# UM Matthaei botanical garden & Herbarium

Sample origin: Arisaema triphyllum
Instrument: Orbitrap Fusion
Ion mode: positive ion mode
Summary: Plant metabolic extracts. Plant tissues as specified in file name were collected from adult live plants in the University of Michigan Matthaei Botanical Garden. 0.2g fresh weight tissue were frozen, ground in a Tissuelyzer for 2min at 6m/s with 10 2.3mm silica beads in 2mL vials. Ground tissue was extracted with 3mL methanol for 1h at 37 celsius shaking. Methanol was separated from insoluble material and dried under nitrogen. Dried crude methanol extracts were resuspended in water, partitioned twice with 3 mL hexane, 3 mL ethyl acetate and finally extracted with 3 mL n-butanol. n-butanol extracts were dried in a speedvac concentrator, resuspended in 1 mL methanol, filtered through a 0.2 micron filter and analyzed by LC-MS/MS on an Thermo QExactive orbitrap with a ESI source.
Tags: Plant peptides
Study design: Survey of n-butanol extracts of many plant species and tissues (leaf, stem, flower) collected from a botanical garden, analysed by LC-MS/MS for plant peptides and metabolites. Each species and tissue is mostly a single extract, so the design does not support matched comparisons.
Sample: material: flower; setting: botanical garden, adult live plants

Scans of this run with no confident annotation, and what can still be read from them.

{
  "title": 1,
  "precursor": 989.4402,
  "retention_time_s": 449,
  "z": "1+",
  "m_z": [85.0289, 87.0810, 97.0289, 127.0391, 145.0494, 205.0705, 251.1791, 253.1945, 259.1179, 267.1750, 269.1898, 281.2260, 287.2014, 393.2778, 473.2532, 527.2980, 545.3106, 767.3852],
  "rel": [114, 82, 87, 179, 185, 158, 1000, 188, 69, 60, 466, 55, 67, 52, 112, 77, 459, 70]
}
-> Fragments with one fitting formula: 97.0289 C5H5O2+, 85.0289 C4H5O2+. No confident formula. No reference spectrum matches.

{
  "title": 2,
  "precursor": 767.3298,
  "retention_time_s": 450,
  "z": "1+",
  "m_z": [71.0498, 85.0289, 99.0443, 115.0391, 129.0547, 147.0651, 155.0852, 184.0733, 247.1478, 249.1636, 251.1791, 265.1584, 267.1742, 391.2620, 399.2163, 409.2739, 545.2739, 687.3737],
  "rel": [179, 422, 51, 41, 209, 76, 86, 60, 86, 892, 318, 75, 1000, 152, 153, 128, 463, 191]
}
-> Neutral losses: SO3 to 687.3737. Fragments with one fitting formula: 155.0852 C12H11+, 147.0651 C6H11O4+, 99.0443 C5H7O2+, 85.0289 C4H5O2+. No confident formula. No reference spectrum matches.

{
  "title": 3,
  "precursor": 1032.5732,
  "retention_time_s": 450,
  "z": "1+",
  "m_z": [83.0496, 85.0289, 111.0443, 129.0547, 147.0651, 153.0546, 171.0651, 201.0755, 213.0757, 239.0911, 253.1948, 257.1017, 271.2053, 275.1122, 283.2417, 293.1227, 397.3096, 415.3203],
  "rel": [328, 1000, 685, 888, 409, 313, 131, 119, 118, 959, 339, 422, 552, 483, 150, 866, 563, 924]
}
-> Tentatively CC1CCC2(OC1)OC1CC3C4CC=C5CC(OC6OC(CO)C(OC7OC(C)C(O)C(O)C7O)C(O)C6OC6OC(C)C(OC7OC(C)C(O)C(O)C7O)C(O)C6O)CCC5(C)C4CCC3(C)C1C2C or a related isomer (C51H82O20, [M+NH4]+). Class: Steroids and steroid derivatives.
Peaks:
- 83.0496: C5H7O+
- 85.0289: C4H5O2+
- 111.0443: C6H7O2+
- 147.0651: C6H11O4+
- 153.0546: C8H9O3+
- 171.0651: C8H11O4+
- 201.0755: C9H13O5+
- 213.0757: C10H13O5+
- 239.0911: C12H15O5+
- 253.1948: C19H25+
- 257.1017: C12H17O6+
- 271.2053: C19H27O+
- 275.1122: C12H19O7+
- 283.2417: C21H31+
- 293.1227: C12H21O8+
- 397.3096: C27H41O2+
- 415.3203: C27H43O3+

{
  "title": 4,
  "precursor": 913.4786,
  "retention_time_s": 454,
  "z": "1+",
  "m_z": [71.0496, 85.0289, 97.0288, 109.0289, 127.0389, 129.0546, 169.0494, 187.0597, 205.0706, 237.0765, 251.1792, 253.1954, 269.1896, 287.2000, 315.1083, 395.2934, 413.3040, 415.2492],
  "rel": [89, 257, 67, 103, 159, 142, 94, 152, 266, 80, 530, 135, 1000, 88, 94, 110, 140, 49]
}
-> C46H73O18+; most likely C46H72O18 as [M+H]+. No structure assigned. Class: Steroids and steroid derivatives.
Peaks:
- 71.0496: C4H7O+
- 85.0289: C4H5O2+
- 97.0288: C5H5O2+
- 109.0289: C6H5O2+
- 169.0494: C8H9O4+
- 187.0597: C8H11O5+
- 205.0706: C8H13O6+
- 237.0765: C12H13O5+
- 253.1954: C19H25+
- 315.1083: C14H19O8+
- 395.2934: C27H39O2+
- 413.3040: C27H41O3+
- 415.2492: C25H35O5+

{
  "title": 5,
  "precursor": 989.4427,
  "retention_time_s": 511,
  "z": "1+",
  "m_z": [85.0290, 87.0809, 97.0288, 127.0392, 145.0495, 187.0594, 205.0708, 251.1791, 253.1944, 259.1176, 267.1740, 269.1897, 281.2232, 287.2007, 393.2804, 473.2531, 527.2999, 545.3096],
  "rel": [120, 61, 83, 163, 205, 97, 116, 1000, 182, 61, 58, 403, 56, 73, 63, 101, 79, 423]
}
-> Fragments with one fitting formula: 97.0288 C5H5O2+, 87.0809 C5H11O+. No confident formula. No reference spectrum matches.

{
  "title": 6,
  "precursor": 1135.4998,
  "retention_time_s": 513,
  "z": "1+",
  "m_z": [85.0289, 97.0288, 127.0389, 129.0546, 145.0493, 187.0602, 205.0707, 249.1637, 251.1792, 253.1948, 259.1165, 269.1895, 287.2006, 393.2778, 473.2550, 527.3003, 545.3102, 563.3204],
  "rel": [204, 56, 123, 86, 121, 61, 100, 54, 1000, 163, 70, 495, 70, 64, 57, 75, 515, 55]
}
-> Fragments with one fitting formula: 97.0288 C5H5O2+, 85.0289 C4H5O2+. No confident formula. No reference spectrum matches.
